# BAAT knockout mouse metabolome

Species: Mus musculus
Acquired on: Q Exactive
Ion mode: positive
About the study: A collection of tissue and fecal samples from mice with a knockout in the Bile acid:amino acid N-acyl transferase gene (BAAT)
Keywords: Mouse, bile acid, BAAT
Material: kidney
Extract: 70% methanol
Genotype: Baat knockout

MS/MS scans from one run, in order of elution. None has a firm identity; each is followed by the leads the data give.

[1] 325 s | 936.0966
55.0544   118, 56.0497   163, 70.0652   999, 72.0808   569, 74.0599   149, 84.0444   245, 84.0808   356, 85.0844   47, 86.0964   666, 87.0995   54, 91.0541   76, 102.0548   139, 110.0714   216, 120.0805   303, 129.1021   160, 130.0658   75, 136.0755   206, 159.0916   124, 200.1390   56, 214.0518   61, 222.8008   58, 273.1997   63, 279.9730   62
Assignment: Low-mass fragments fit 159.0916 C10H11N2+, 136.0755 C8H10NO+, 129.1021 C6H13N2O+, 120.0805 C8H10N+, 110.0714 C5H8N3+, 102.0548 C4H8NO2+, 91.0541 C7H7+, 86.0964 C5H12N+, 84.0808 C5H10N+, 84.0444 C4H6NO+, 74.0599 C3H8NO+, 72.0808 C4H10N+, 70.0652 C4H8N+, 56.0497 C3H6N+, 55.0544 C4H7+. Commonly read as 136.0755 (tyrosine immonium), 120.0805 (phenylalanine immonium), 110.0714 (histidine immonium), though other structures fit. No confident formula. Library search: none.

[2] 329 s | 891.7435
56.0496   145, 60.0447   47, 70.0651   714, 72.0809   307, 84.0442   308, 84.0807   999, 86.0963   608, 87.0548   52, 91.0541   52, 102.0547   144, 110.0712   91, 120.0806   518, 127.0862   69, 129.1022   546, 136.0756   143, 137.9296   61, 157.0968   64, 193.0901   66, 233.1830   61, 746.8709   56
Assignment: Low-mass fragments fit 157.0968 C7H13N2O2+, 136.0756 C8H10NO+, 129.1022 C6H13N2O+, 127.0862 C6H11N2O+, 120.0806 C8H10N+, 110.0712 C5H8N3+, 102.0547 C4H8NO2+, 91.0541 C7H7+, 87.0548 C3H7N2O+, 86.0963 C5H12N+, 84.0807 C5H10N+, 84.0442 C4H6NO+, 72.0809 C4H10N+, 70.0651 C4H8N+, 56.0496 C3H6N+. Commonly read as 120.0806 (phenylalanine immonium), 86.0963 (leucine or isoleucine immonium), 84.0807 (lysine or pipecolate immonium), though other structures fit. No confident formula. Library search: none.

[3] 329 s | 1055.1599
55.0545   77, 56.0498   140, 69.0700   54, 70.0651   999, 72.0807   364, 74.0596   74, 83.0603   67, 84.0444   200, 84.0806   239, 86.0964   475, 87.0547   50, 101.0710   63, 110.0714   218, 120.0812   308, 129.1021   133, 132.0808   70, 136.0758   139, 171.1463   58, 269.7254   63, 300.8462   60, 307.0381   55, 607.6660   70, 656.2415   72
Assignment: Low-mass fragments fit 136.0758 C8H10NO+, 132.0808 C9H10N+, 129.1021 C6H13N2O+, 120.0812 C8H10N+, 110.0714 C5H8N3+, 101.0710 C4H9N2O+, 86.0964 C5H12N+, 84.0806 C5H10N+, 84.0444 C4H6NO+, 83.0603 C4H7N2+, 74.0596 C3H8NO+, 72.0807 C4H10N+, 70.0651 C4H8N+, 69.0700 C5H9+, 56.0498 C3H6N+, 55.0545 C4H7+. Commonly read as 120.0812 (phenylalanine immonium), 110.0714 (histidine immonium), 86.0964 (leucine or isoleucine immonium), though other structures fit. No confident formula. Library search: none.

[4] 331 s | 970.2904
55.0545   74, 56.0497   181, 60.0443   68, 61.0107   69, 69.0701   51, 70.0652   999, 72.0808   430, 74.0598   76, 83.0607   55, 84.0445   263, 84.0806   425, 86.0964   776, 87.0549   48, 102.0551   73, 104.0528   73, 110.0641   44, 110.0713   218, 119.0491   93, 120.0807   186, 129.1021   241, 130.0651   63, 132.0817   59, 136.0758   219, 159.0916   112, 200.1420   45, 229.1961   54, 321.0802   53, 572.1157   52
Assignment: Low-mass fragments fit 159.0916 C10H11N2+, 136.0758 C8H10NO+, 130.0651 C9H8N+, 129.1021 C6H13N2O+, 120.0807 C8H10N+, 110.0713 C5H8N3+, 102.0551 C4H8NO2+, 86.0964 C5H12N+, 84.0806 C5H10N+, 84.0445 C4H6NO+, 83.0607 C4H7N2+, 74.0598 C3H8NO+, 72.0808 C4H10N+, 70.0652 C4H8N+, 69.0701 C5H9+, 60.0443 C2H6NO+, 56.0497 C3H6N+, 55.0545 C4H7+. Commonly read as 136.0758 (tyrosine immonium), 120.0807 (phenylalanine immonium), 110.0713 (histidine immonium), though other structures fit. No confident formula. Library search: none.

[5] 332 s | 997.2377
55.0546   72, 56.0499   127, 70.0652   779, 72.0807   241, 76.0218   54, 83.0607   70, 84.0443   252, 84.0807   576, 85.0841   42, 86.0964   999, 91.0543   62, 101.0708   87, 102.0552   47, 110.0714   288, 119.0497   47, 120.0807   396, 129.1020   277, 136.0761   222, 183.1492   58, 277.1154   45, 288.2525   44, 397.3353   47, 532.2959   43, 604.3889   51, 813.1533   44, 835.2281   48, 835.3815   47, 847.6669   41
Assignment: Low-mass fragments fit 136.0761 C8H10NO+, 129.1020 C6H13N2O+, 120.0807 C8H10N+, 110.0714 C5H8N3+, 101.0708 C4H9N2O+, 91.0543 C7H7+, 86.0964 C5H12N+, 84.0807 C5H10N+, 84.0443 C4H6NO+, 83.0607 C4H7N2+, 72.0807 C4H10N+, 70.0652 C4H8N+, 56.0499 C3H6N+, 55.0546 C4H7+. Commonly read as 136.0761 (tyrosine immonium), 120.0807 (phenylalanine immonium), 110.0714 (histidine immonium), though other structures fit. No confident formula. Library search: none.

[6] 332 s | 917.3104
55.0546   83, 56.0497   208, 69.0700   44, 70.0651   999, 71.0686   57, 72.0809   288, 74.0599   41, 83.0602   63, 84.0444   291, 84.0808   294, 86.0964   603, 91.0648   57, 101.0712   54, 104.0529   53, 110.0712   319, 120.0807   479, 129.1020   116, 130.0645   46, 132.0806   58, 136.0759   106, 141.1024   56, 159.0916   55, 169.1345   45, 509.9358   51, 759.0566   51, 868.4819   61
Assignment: Low-mass fragments fit 159.0916 C10H11N2+, 141.1024 C7H13N2O+, 136.0759 C8H10NO+, 132.0806 C9H10N+, 129.1020 C6H13N2O+, 120.0807 C8H10N+, 110.0712 C5H8N3+, 101.0712 C4H9N2O+, 86.0964 C5H12N+, 84.0808 C5H10N+, 84.0444 C4H6NO+, 83.0602 C4H7N2+, 72.0809 C4H10N+, 70.0651 C4H8N+, 56.0497 C3H6N+, 55.0546 C4H7+. Commonly read as 120.0807 (phenylalanine immonium), 110.0712 (histidine immonium), 86.0964 (leucine or isoleucine immonium), though other structures fit. No confident formula. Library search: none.

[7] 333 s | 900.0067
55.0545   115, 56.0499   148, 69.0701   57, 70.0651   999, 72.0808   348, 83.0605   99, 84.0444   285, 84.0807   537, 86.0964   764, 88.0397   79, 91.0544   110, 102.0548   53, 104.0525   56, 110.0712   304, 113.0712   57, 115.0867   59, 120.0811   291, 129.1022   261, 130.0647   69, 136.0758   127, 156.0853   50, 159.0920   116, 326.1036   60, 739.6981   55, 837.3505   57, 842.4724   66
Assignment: Low-mass fragments fit 159.0920 C10H11N2+, 136.0758 C8H10NO+, 130.0647 C9H8N+, 129.1022 C6H13N2O+, 120.0811 C8H10N+, 115.0867 C5H11N2O+, 113.0712 C5H9N2O+, 110.0712 C5H8N3+, 102.0548 C4H8NO2+, 91.0544 C7H7+, 88.0397 C3H6NO2+, 86.0964 C5H12N+, 84.0807 C5H10N+, 84.0444 C4H6NO+, 83.0605 C4H7N2+, 72.0808 C4H10N+, 70.0651 C4H8N+, 69.0701 C5H9+, 56.0499 C3H6N+, 55.0545 C4H7+. Commonly read as 120.0811 (phenylalanine immonium), 110.0712 (histidine immonium), 86.0964 (leucine or isoleucine immonium), though other structures fit. No confident formula. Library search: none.

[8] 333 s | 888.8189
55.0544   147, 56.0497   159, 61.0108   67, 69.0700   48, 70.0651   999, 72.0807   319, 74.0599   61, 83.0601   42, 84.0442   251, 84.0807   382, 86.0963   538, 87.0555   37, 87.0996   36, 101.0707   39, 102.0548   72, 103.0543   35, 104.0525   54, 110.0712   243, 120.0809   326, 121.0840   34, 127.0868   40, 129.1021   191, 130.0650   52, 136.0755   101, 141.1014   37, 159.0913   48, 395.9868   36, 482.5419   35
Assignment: Low-mass fragments fit 136.0755 C8H10NO+, 130.0650 C9H8N+, 129.1021 C6H13N2O+, 120.0809 C8H10N+, 110.0712 C5H8N3+, 102.0548 C4H8NO2+, 86.0963 C5H12N+, 84.0807 C5H10N+, 84.0442 C4H6NO+, 74.0599 C3H8NO+, 72.0807 C4H10N+, 70.0651 C4H8N+, 56.0497 C3H6N+, 55.0544 C4H7+. Commonly read as 120.0809 (phenylalanine immonium), 110.0712 (histidine immonium), 86.0963 (leucine or isoleucine immonium), though other structures fit. No confident formula. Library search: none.

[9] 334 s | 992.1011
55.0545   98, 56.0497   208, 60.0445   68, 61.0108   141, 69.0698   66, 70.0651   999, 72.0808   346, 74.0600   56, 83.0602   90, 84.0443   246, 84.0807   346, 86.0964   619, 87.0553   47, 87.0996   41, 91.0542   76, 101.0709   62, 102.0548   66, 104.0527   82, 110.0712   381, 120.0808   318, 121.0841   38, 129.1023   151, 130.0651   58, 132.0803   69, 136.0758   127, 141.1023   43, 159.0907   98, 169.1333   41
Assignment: Low-mass fragments fit 136.0758 C8H10NO+, 132.0803 C9H10N+, 130.0651 C9H8N+, 129.1023 C6H13N2O+, 120.0808 C8H10N+, 110.0712 C5H8N3+, 102.0548 C4H8NO2+, 101.0709 C4H9N2O+, 91.0542 C7H7+, 86.0964 C5H12N+, 84.0807 C5H10N+, 84.0443 C4H6NO+, 83.0602 C4H7N2+, 74.0600 C3H8NO+, 72.0808 C4H10N+, 70.0651 C4H8N+, 69.0698 C5H9+, 60.0445 C2H6NO+, 56.0497 C3H6N+, 55.0545 C4H7+. Commonly read as 120.0808 (phenylalanine immonium), 110.0712 (histidine immonium), 86.0964 (leucine or isoleucine immonium), though other structures fit. No confident formula. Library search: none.

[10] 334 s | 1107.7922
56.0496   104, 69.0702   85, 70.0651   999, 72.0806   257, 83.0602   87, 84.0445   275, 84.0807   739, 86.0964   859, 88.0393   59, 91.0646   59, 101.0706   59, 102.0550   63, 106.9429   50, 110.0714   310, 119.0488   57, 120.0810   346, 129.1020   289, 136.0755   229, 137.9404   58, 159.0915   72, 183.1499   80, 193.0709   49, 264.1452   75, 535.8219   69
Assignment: Low-mass fragments fit 159.0915 C10H11N2+, 136.0755 C8H10NO+, 129.1020 C6H13N2O+, 120.0810 C8H10N+, 110.0714 C5H8N3+, 102.0550 C4H8NO2+, 101.0706 C4H9N2O+, 88.0393 C3H6NO2+, 86.0964 C5H12N+, 84.0807 C5H10N+, 84.0445 C4H6NO+, 83.0602 C4H7N2+, 72.0806 C4H10N+, 70.0651 C4H8N+, 69.0702 C5H9+, 56.0496 C3H6N+. Commonly read as 136.0755 (tyrosine immonium), 120.0810 (phenylalanine immonium), 110.0714 (histidine immonium), though other structures fit. No confident formula. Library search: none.

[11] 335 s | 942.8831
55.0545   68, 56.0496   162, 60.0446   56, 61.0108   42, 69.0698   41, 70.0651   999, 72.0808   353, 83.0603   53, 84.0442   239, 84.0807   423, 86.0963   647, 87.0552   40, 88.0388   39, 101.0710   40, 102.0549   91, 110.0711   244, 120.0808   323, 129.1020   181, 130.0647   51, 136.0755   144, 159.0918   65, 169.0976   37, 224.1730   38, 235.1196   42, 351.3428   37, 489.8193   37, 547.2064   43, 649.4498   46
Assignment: Low-mass fragments fit 159.0918 C10H11N2+, 136.0755 C8H10NO+, 130.0647 C9H8N+, 129.1020 C6H13N2O+, 120.0808 C8H10N+, 110.0711 C5H8N3+, 102.0549 C4H8NO2+, 86.0963 C5H12N+, 84.0807 C5H10N+, 84.0442 C4H6NO+, 83.0603 C4H7N2+, 72.0808 C4H10N+, 70.0651 C4H8N+, 60.0446 C2H6NO+, 56.0496 C3H6N+, 55.0545 C4H7+. Commonly read as 120.0808 (phenylalanine immonium), 110.0711 (histidine immonium), 86.0963 (leucine or isoleucine immonium), though other structures fit. No confident formula. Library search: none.

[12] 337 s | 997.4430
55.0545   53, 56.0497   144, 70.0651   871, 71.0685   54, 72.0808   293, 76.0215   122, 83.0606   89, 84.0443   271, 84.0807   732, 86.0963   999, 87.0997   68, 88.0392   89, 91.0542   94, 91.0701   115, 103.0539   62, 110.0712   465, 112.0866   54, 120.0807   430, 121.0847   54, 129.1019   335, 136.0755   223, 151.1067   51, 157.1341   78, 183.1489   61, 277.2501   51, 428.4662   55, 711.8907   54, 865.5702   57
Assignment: Low-mass fragments fit 136.0755 C8H10NO+, 129.1019 C6H13N2O+, 120.0807 C8H10N+, 112.0866 C5H10N3+, 110.0712 C5H8N3+, 103.0539 C8H7+, 91.0542 C7H7+, 88.0392 C3H6NO2+, 86.0963 C5H12N+, 84.0807 C5H10N+, 84.0443 C4H6NO+, 83.0606 C4H7N2+, 72.0808 C4H10N+, 70.0651 C4H8N+, 56.0497 C3H6N+, 55.0545 C4H7+. Commonly read as 136.0755 (tyrosine immonium), 120.0807 (phenylalanine immonium), 110.0712 (histidine immonium), though other structures fit. No confident formula. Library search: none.

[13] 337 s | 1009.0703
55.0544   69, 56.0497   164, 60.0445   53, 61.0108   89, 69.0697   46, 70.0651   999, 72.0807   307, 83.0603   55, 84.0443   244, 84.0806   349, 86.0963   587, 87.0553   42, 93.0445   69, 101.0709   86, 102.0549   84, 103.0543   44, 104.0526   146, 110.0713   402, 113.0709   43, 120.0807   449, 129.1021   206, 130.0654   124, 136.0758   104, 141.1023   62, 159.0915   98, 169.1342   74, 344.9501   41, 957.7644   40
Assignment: Low-mass fragments fit 159.0915 C10H11N2+, 141.1023 C7H13N2O+, 136.0758 C8H10NO+, 130.0654 C9H8N+, 129.1021 C6H13N2O+, 120.0807 C8H10N+, 110.0713 C5H8N3+, 102.0549 C4H8NO2+, 101.0709 C4H9N2O+, 93.0445 C5H5N2+, 86.0963 C5H12N+, 84.0806 C5H10N+, 84.0443 C4H6NO+, 83.0603 C4H7N2+, 72.0807 C4H10N+, 70.0651 C4H8N+, 60.0445 C2H6NO+, 56.0497 C3H6N+, 55.0544 C4H7+. Commonly read as 120.0807 (phenylalanine immonium), 110.0713 (histidine immonium), 86.0963 (leucine or isoleucine immonium), though other structures fit. No confident formula. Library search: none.

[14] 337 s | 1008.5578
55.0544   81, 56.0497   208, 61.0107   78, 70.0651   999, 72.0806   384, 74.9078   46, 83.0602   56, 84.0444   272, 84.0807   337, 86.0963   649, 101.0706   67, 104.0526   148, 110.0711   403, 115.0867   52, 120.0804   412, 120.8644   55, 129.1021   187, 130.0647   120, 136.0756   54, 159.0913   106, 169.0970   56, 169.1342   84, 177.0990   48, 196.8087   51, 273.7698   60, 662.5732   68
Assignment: Low-mass fragments fit 169.0970 C8H13N2O2+, 159.0913 C10H11N2+, 136.0756 C8H10NO+, 130.0647 C9H8N+, 129.1021 C6H13N2O+, 120.0804 C8H10N+, 115.0867 C5H11N2O+, 110.0711 C5H8N3+, 101.0706 C4H9N2O+, 86.0963 C5H12N+, 84.0807 C5H10N+, 84.0444 C4H6NO+, 83.0602 C4H7N2+, 72.0806 C4H10N+, 70.0651 C4H8N+, 56.0497 C3H6N+, 55.0544 C4H7+. Commonly read as 120.0804 (phenylalanine immonium), 110.0711 (histidine immonium), 86.0963 (leucine or isoleucine immonium), though other structures fit. No confident formula. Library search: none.

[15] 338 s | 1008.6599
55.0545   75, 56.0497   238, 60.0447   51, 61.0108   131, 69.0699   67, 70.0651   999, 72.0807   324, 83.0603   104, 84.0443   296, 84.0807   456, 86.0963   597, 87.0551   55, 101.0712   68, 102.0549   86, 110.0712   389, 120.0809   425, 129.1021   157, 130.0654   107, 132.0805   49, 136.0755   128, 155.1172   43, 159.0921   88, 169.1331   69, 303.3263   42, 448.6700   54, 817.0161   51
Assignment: Low-mass fragments fit 169.1331 C9H17N2O+, 159.0921 C10H11N2+, 136.0755 C8H10NO+, 130.0654 C9H8N+, 129.1021 C6H13N2O+, 120.0809 C8H10N+, 110.0712 C5H8N3+, 102.0549 C4H8NO2+, 101.0712 C4H9N2O+, 87.0551 C3H7N2O+, 86.0963 C5H12N+, 84.0807 C5H10N+, 84.0443 C4H6NO+, 83.0603 C4H7N2+, 72.0807 C4H10N+, 70.0651 C4H8N+, 69.0699 C5H9+, 60.0447 C2H6NO+, 56.0497 C3H6N+, 55.0545 C4H7+. Commonly read as 120.0809 (phenylalanine immonium), 110.0712 (histidine immonium), 86.0963 (leucine or isoleucine immonium), though other structures fit. No confident formula. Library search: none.

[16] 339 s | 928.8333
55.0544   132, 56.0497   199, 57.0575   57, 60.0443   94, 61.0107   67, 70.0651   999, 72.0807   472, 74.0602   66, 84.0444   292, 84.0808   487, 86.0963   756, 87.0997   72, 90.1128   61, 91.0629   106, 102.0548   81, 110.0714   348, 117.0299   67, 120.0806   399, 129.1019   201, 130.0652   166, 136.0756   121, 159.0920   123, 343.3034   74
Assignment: Low-mass fragments fit 159.0920 C10H11N2+, 136.0756 C8H10NO+, 130.0652 C9H8N+, 129.1019 C6H13N2O+, 120.0806 C8H10N+, 110.0714 C5H8N3+, 102.0548 C4H8NO2+, 86.0963 C5H12N+, 84.0808 C5H10N+, 84.0444 C4H6NO+, 74.0602 C3H8NO+, 72.0807 C4H10N+, 70.0651 C4H8N+, 60.0443 C2H6NO+, 56.0497 C3H6N+, 55.0544 C4H7+. Commonly read as 130.0652 (indole methylene), 120.0806 (phenylalanine immonium), 110.0714 (histidine immonium), though other structures fit. No confident formula. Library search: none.

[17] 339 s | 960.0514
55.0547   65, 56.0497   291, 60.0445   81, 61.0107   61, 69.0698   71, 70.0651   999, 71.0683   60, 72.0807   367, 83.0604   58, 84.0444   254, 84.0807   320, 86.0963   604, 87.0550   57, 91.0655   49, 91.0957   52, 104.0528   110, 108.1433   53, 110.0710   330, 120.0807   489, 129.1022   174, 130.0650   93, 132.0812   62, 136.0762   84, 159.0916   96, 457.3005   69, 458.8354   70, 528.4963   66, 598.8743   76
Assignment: Low-mass fragments fit 159.0916 C10H11N2+, 132.0812 C9H10N+, 130.0650 C9H8N+, 129.1022 C6H13N2O+, 120.0807 C8H10N+, 110.0710 C5H8N3+, 87.0550 C3H7N2O+, 86.0963 C5H12N+, 84.0807 C5H10N+, 84.0444 C4H6NO+, 83.0604 C4H7N2+, 72.0807 C4H10N+, 70.0651 C4H8N+, 69.0698 C5H9+, 60.0445 C2H6NO+, 56.0497 C3H6N+, 55.0547 C4H7+. Commonly read as 120.0807 (phenylalanine immonium), 110.0710 (histidine immonium), 86.0963 (leucine or isoleucine immonium), though other structures fit. No confident formula. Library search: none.

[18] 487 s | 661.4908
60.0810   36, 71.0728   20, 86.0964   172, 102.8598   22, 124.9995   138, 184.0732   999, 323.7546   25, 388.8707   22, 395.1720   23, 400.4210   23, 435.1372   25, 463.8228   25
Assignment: Low-mass fragments fit 86.0964 C5H12N+. Formula candidates: C35H70N2O7P+ (66% of fragment height). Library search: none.
